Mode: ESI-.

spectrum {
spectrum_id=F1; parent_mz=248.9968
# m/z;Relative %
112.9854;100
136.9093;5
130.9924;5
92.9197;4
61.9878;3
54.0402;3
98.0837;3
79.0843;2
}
Reads as inorganic or metal-containing ion. Confidence 0.80. The spectrum may be mixed. Elutes at 530 s. Energy setting: 35.

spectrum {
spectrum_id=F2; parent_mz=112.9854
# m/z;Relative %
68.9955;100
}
[M-H]- of C2HF3O2, probably Trifluoroacetic acid, O=C(O)C(F)(F)F. Class: Carboxylic acids and derivatives. Confidence 0.81. Elutes at 556 s. Energy setting: 35.
Peak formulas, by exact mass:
68.9955 CF3- (loss of CO2)
Ranked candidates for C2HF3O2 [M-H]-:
Trifluoroacetic acid, O=C(O)C(F)(F)F, p=81%
not listed, p=19%

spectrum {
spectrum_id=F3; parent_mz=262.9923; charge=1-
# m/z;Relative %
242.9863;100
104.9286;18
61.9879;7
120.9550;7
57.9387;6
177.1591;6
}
Reads as inorganic or metal-containing ion. This scan alone may not settle the call. Confidence 0.78. Elutes at 546 s. Energy setting: 35.

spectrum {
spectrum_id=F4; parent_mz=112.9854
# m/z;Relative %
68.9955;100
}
[M-H]- of C2HF3O2, probably Trifluoroacetic acid, O=C(O)C(F)(F)F. Class: Carboxylic acids and derivatives. Confidence 0.81. Elutes at 549 s. Energy setting: 35.
Peak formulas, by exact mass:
68.9955 CF3- (loss of CO2)
Ranked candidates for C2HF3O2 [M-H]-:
Trifluoroacetic acid, O=C(O)C(F)(F)F, p=81%
not listed, p=19%

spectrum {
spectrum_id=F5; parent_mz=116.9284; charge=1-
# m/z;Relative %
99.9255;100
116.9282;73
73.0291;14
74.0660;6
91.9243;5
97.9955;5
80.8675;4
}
Reads as inorganic or metal-containing ion. Confidence 0.65. Elutes at 542 s. Energy setting: 35.

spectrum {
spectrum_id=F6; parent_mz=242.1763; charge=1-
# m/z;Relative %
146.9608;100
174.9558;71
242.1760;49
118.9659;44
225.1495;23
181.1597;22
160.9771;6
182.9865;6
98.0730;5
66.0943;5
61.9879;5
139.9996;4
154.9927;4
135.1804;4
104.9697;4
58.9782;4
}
C13H24NO3-; most likely C13H25NO3 as [M-H]-. No structure assigned. Some main peaks are unassigned, so the spectrum may be mixed. Elutes at 553 s. Energy setting: 35.

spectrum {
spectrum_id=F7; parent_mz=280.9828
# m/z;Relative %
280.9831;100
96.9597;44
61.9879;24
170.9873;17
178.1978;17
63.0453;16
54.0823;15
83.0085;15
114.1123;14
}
Reads as inorganic or metal-containing ion. This scan alone may not settle the call. Confidence 0.78. Elutes at 545 s. Energy setting: 35.

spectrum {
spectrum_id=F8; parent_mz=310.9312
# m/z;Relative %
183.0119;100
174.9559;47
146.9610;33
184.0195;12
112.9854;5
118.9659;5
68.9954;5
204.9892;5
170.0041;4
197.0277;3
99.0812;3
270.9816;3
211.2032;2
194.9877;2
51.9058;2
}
Reads as inorganic or metal-containing ion. Confidence 0.80. The spectrum may be mixed. Elutes at 550 s. Energy setting: 35.

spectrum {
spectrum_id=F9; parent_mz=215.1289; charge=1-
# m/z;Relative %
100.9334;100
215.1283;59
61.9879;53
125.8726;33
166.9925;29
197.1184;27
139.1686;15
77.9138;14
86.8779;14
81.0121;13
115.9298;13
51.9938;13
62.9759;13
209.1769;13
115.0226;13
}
Ion formula C11H19O4-; adduct and structure open. Some main peaks are unassigned, so the spectrum may be mixed. Elutes at 548 s. Energy setting: 35.

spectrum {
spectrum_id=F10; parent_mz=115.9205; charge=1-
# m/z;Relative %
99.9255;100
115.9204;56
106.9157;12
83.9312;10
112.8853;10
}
Reads as inorganic or metal-containing ion. Confidence 0.65. Elutes at 532 s. Energy setting: 35.

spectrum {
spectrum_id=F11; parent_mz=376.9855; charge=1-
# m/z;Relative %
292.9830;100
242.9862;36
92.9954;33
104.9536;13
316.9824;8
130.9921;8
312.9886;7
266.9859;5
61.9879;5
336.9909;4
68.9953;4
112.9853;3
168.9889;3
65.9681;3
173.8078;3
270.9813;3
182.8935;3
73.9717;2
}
Reads as inorganic or metal-containing ion. Confidence 0.80. Elutes at 546 s. Energy setting: 35.

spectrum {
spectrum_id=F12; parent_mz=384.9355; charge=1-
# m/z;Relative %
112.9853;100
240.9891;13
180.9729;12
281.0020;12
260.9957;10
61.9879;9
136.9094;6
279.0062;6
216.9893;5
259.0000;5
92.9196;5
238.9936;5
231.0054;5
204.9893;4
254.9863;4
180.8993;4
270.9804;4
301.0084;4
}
Reads as inorganic or metal-containing ion. This scan alone may not settle the call. Confidence 0.78. The spectrum may be mixed. Elutes at 550 s. Energy setting: 35.

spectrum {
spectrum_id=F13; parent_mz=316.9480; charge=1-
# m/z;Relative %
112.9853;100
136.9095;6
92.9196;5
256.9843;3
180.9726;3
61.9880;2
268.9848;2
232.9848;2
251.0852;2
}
Reads as inorganic or metal-containing ion. Confidence 0.80. Elutes at 532 s. Energy setting: 35.

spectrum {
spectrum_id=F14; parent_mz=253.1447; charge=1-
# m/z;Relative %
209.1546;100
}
[M-H]- of C14H22O4; best candidate, uncertain: C=C1C(=O)OC(CCCCCCCC)C1C(=O)O. Confidence 0.61. Elutes at 557 s. Energy setting: 35.
Peak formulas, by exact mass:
209.1546 C13H21O2- (loss of CO2)
Ranked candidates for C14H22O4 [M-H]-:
C=C1C(=O)OC(CCCCCCCC)C1C(=O)O, p=61%
not listed, p=39%

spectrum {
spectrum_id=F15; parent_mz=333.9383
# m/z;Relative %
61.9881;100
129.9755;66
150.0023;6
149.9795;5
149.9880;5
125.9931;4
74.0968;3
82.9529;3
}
Likely salt cluster ion: C4NO7F6Na2-. Confidence 0.97. Elutes at 533 s. Energy setting: 35.

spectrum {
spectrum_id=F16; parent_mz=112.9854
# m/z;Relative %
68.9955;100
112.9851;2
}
[M-H]- of C2HF3O2, probably Trifluoroacetic acid, O=C(O)C(F)(F)F. Class: Carboxylic acids and derivatives. Confidence 0.81. Elutes at 538 s. Energy setting: 35.
Peak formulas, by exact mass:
112.9851 precursor
68.9955 CF3- (loss of CO2)
Ranked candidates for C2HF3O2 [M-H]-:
Trifluoroacetic acid, O=C(O)C(F)(F)F, p=81%
not listed, p=19%

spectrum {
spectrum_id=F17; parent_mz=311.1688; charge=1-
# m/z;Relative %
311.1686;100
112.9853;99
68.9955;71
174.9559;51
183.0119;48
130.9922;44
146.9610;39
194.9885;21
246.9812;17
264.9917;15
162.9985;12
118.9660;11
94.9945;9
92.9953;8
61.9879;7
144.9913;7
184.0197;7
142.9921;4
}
Ion formula probably C17H27O3S-. The call may need more than this one scan. Some main peaks are unassigned, so the spectrum may be mixed. The spectrum may be mixed. Elutes at 527 s. Energy setting: 35.

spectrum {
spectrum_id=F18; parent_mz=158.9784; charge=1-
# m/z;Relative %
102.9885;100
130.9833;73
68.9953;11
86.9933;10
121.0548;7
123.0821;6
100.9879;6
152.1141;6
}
Likely magnesium adduct ion: MgC3H3O6-. This scan alone may not settle the call. Confidence 0.84. Elutes at 555 s. Energy setting: 35.

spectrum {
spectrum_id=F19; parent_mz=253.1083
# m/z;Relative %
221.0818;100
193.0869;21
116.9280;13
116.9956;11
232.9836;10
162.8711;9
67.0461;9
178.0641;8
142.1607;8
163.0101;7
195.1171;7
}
Mass differences fit CH4O to 221.0818, C2H4O2 to 193.0869. Tentative formulas, best first: C13H17O5- 0.59. If right, neutral C13H18O5, [M-H]-. If C13H17O5-: main product ions: 221.0818 C12H13O4-, 193.0869 C11H13O3-. Elutes at 541 s. Energy setting: 35.

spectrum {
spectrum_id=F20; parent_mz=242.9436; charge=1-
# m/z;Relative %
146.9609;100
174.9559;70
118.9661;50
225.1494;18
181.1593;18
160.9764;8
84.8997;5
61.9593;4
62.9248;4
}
Reads as inorganic or metal-containing ion. This scan alone may not settle the call. Confidence 0.78. Elutes at 552 s. Energy setting: 35.

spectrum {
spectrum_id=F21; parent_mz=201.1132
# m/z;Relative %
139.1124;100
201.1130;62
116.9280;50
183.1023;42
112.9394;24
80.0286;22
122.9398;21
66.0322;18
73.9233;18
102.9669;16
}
Ion formula C10H17O4-; adduct and structure open. This scan alone may not settle the call. Elutes at 528 s. Energy setting: 35.

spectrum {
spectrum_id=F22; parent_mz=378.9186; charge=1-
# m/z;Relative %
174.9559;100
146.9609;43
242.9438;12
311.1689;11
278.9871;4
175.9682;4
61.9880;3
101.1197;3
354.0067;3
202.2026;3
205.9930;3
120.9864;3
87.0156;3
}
Reads as inorganic or metal-containing ion. Confidence 0.80. Elutes at 531 s. Energy setting: 35.

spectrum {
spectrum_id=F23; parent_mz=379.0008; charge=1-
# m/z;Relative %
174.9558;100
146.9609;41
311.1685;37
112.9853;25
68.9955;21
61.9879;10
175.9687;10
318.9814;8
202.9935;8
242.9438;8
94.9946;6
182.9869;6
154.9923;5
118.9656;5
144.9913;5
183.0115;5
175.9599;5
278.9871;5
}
Reads as inorganic or metal-containing ion. Confidence 0.80. The spectrum may be mixed. Elutes at 550 s. Energy setting: 35.

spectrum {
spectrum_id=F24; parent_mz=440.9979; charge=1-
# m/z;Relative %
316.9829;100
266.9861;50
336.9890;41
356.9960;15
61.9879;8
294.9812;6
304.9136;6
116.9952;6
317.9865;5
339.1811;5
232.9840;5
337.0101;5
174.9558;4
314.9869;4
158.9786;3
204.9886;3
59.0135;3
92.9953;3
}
Reads as inorganic or metal-containing ion. Confidence 0.80. Elutes at 555 s. Energy setting: 35.

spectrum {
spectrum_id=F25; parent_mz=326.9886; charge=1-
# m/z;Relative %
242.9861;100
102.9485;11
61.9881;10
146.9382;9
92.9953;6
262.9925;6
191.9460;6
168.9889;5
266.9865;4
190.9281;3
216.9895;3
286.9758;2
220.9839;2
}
Reads as inorganic or metal-containing ion. Confidence 0.80. Elutes at 534 s. Energy setting: 35.

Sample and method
Source: Vibrio cholerae
MS platform: Thermo Fusion Orbitrap
Method: rp neg
Material: bacterial cells
Strain: N16961 background
Data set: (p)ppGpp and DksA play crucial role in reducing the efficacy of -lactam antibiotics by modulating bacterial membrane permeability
